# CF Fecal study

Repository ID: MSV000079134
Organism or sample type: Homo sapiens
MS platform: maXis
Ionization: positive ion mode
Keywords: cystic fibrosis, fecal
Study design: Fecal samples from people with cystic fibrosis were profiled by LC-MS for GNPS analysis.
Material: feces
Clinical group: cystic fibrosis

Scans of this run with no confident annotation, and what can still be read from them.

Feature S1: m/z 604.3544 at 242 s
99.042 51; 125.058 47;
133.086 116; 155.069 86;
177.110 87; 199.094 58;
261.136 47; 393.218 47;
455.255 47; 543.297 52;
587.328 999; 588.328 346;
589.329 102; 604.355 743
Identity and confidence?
Mass differences fit NH3 to 587.328.

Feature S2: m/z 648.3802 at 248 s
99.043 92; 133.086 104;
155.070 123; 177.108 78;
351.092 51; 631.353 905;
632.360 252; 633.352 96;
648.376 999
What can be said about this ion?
Ranked ion formulas (unconfirmed): C41H50N3O4+, score 0.38. Mass differences fit NH3 to 631.353.

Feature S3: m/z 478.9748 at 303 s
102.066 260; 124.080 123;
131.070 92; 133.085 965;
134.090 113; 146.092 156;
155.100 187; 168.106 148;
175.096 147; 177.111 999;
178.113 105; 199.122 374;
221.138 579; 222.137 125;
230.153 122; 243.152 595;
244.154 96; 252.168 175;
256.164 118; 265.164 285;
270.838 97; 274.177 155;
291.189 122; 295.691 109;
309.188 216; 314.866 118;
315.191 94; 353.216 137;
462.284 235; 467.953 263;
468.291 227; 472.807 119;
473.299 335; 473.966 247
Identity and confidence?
Unassigned.

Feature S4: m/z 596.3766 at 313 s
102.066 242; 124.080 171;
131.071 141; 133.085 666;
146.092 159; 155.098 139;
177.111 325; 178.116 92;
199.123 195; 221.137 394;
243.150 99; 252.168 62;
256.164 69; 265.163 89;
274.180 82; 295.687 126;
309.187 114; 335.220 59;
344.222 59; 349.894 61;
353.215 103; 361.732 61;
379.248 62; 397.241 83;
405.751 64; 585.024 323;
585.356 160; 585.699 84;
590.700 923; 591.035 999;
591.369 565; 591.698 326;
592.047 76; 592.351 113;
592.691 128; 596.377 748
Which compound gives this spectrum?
No annotation.

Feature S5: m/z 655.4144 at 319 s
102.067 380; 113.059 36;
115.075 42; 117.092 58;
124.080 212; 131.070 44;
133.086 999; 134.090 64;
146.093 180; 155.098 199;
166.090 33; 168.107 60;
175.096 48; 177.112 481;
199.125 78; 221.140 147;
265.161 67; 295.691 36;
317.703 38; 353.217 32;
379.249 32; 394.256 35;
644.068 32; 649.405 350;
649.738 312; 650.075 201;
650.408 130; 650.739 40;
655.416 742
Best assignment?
By mass alone: 117.092 C6H13O2+.

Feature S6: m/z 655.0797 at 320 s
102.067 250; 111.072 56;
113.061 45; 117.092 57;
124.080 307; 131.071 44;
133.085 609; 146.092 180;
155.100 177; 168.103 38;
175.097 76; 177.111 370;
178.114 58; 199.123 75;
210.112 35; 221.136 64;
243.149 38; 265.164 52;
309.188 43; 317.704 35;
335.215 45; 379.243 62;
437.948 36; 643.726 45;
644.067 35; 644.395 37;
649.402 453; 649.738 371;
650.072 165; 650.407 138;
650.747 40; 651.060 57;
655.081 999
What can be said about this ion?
By mass alone: 117.092 C6H13O2+.

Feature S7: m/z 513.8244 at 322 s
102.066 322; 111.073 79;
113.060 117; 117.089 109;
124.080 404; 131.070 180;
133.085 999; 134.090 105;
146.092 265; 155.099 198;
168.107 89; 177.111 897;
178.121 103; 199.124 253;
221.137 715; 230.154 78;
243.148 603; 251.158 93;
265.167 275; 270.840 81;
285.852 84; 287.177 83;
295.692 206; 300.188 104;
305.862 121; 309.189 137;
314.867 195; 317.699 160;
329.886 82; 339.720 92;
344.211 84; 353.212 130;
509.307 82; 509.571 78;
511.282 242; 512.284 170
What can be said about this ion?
By mass alone: 113.060 C6H9O2+.

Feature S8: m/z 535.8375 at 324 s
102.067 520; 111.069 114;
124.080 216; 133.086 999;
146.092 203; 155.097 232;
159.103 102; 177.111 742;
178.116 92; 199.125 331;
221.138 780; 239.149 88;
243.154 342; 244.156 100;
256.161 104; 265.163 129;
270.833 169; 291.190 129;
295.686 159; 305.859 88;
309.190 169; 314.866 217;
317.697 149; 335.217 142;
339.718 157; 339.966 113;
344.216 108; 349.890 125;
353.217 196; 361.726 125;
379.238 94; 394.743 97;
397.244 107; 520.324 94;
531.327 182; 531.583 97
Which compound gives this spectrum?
Not annotated.

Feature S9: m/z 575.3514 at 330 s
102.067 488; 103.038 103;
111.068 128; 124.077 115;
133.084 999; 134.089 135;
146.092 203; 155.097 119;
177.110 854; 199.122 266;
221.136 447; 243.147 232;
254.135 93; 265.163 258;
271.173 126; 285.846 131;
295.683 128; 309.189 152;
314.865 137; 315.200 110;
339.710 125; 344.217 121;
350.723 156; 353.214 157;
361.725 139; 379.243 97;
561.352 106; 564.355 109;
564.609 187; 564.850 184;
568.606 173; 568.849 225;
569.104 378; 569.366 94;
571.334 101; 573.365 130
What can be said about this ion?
By mass alone: 103.038 C4H7O3+.

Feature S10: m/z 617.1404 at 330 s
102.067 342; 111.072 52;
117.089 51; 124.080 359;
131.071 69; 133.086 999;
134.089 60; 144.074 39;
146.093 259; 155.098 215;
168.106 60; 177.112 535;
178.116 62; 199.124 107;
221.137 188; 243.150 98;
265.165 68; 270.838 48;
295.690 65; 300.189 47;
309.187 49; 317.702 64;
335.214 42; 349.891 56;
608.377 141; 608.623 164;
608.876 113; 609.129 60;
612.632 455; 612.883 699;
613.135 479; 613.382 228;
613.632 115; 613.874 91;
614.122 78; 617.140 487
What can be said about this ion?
Unassigned.

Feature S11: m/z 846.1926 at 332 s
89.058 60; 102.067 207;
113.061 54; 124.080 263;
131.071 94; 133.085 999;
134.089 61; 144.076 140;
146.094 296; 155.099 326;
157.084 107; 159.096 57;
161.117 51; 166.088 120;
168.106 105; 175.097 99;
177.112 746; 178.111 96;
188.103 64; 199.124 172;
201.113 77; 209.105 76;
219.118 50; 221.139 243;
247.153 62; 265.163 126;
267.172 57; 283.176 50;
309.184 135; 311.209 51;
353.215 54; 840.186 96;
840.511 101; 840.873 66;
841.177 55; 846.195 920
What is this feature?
By mass alone: 144.076 C5H10N3O2+, 113.061 C6H9O2+.

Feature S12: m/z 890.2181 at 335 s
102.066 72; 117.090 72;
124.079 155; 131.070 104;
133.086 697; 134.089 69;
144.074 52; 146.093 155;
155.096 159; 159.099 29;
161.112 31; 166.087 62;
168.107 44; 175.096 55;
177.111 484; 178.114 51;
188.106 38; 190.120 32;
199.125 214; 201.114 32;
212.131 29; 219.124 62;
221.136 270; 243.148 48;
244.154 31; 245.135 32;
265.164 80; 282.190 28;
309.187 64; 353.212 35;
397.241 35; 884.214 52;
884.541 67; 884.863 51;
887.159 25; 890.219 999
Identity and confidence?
By mass alone: 166.087 C9H12NO2+, 102.066 C3H8N3O+.

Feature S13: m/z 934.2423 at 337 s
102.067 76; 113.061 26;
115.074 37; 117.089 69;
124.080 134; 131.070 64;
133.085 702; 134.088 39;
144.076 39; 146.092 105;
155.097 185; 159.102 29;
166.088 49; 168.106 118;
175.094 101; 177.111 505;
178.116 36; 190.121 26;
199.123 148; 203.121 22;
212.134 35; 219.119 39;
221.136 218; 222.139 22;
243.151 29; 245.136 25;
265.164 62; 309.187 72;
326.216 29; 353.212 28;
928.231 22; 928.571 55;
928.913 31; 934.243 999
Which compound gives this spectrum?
By mass alone: 144.076 C5H10N3O2+.

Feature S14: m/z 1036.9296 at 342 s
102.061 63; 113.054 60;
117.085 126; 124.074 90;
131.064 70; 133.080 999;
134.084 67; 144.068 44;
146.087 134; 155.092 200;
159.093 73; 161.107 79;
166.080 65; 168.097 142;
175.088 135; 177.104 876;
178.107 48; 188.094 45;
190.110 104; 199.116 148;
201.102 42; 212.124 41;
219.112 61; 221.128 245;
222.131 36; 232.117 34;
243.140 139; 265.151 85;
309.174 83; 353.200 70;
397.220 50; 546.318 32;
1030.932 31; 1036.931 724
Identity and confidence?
By mass alone: 161.107 C10H13N2+.

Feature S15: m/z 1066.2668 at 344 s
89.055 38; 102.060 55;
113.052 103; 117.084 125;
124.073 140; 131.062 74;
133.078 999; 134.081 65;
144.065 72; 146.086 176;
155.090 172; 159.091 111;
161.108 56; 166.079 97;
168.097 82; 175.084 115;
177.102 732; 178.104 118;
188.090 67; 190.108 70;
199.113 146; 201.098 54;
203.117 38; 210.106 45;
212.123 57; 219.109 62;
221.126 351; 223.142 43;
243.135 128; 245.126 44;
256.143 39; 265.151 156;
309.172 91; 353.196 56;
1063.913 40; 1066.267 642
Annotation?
By mass alone: 159.091 C10H11N2+, 144.065 C6H10NO3+.
